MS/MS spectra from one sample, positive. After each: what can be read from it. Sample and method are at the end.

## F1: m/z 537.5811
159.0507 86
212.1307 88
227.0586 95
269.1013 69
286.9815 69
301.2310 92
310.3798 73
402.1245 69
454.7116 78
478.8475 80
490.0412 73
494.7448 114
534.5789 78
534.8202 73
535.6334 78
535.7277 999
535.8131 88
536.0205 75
Ion formula probably C36H74NO+. What was isolated is the M+1 isotope of that ion. It comes off at 727 s.

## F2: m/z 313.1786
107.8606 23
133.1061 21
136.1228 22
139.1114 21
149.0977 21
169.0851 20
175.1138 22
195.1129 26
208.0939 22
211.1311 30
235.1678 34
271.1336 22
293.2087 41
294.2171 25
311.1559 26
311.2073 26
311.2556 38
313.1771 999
Ion formula probably C18H26NaO3+. Another ion of the same compound would help confirm this. It comes off at 286 s.

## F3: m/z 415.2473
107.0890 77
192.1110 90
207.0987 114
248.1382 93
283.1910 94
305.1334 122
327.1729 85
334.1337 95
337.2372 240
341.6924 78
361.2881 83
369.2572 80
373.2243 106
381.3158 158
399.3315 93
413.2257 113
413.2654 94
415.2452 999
Ion formula probably C23H36NaO5+. The call may need more than this one scan. It comes off at 398 s.

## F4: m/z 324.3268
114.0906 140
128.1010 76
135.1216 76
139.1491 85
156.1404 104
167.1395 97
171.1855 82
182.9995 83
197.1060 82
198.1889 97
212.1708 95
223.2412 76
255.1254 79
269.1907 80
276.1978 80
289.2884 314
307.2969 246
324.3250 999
Ion formula probably C21H42NO+. It comes off at 576 s.

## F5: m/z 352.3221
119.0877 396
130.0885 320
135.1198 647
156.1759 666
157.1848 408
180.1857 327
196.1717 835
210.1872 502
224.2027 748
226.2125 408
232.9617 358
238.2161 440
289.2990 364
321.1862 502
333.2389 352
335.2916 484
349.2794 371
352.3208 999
Ion formula probably C22H42NO2+. It comes off at 433 s.

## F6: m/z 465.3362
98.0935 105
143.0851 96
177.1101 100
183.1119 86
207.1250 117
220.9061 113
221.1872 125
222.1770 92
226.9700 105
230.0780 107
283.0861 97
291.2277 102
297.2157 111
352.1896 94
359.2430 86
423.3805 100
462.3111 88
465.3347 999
Ion formula probably C29H46NaO3+. Another ion of the same compound would help confirm this. It comes off at 423 s.

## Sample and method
Organism: Cyanobacteria
MS platform: maXis
Preparation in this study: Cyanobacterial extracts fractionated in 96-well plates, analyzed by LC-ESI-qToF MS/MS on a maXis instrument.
Method: LC-ESI-qToF MS/MS, maXis
Data set: Cyanobacteria
MassIVE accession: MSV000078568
